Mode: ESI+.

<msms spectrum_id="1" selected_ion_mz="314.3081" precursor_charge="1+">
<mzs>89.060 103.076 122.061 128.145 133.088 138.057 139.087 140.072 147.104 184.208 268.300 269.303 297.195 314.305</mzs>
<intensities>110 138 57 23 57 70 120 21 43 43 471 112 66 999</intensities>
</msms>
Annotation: C19H40NO2+; most likely C19H39NO2 as [M+H]+. No structure assigned. This scan alone may not settle the call. Confidence 0.88. Retention time: 566 s.
Peaks: 103.076 C5H11O2+ | 128.145 C8H18N+ | 184.208 C12H26N+ | 268.300 C18H38N+ (loss of CH2O2) | 314.305 C19H40NO2+ precursor
Possible structures for C19H39NO2 [M+H]+ (probability): CCCCCCCCCCCCCNC(C(=O)O)C(C)CC 11% | CCCCCCCCCCCCNC(CCCCC)C(=O)O (in silico) 3% | CCCCCCCCCCCC(NCCCCCC)C(=O)O (in silico) 3% | 2-(heptadecylamino)acetic acid, CCCCCCCCCCCCCCCCCNCC(=O)O 3% | not listed 80%

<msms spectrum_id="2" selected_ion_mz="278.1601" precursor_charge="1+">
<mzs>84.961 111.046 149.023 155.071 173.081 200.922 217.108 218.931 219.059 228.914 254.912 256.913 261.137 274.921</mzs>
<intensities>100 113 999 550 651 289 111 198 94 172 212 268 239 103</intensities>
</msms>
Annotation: [M+NH4]+ of C12H20O6; a weak lead is 1,4,7,10-tetraoxacyclohexadecane-11,16-dione, O=C1CCCCC(=O)OCCOCCOCCO1 or something close to it. Confidence 0.50. Retention time: 15 s.
Peaks: 111.046 C6H7O2+ | 149.023 C8H5O3+ | 173.081 C8H13O4+ | 217.108 C10H17O5+ (loss of C2H7NO) | 261.137 C12H21O6+ (loss of NH3)
Possible structures for C12H20O6 [M+NH4]+ (probability): 1,4,7,10-tetraoxacyclohexadecane-11,16-dione, O=C1CCCCC(=O)OCCOCCOCCO1 38% | 1,4,7,10,13,16-hexaoxacyclooctadeca-11,17-diene, C1=COCCOCCOCCOC=COCCO1 4% | C1COCCOCC2(OCCOCCO1)C1OC12 4% | not listed 54%

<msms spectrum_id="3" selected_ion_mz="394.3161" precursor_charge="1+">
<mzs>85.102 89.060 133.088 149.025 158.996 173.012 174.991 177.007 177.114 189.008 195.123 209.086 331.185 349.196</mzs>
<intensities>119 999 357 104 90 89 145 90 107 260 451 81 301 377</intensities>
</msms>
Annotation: C20H44NO6+; most likely C20H40O6 as [M+NH4]+. No structure assigned. This scan alone may not settle the call. Confidence 0.73. Retention time: 464 s.
Peaks: 85.102 C6H13+ | 89.060 C4H9O2+ | 133.088 C6H13O3+ | 177.114 C8H17O4+ | 195.123 C8H19O5+

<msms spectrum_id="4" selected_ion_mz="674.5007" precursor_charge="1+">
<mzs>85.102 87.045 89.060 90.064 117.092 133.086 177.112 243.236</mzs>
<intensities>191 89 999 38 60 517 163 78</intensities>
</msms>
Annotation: [M+NH4]+ of C33H68O12; a weak lead is CCCCCCCCCCCOCCOCCOCCOCCOCCOCCOCCOCCOCCOCCOCCO or something close to it. Likely class: Organooxygen compounds. Confidence 0.62. Retention time: 384 s.
Peaks: 85.102 C6H13+ | 87.045 C4H7O2+ | 89.060 C4H9O2+ | 117.092 C6H13O2+ | 133.086 C6H13O3+ | 177.112 C8H17O4+
Possible structures for C33H68O12 [M+NH4]+ (probability): CCCCCCCCCCCOCCOCCOCCOCCOCCOCCOCCOCCOCCOCCOCCO 62% | not listed 38%

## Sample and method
Organism: Homo sapiens
Acquired on: Q Exactive
Study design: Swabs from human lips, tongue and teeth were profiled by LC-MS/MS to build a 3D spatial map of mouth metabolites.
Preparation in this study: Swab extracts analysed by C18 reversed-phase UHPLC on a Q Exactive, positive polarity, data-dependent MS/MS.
Method: C18 RP-UHPLC, Q Exactive, positive mode
Material: mouth swab
Study: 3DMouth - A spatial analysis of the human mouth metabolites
Keywords: Human, Swab, Mouth, Teeth
Accession: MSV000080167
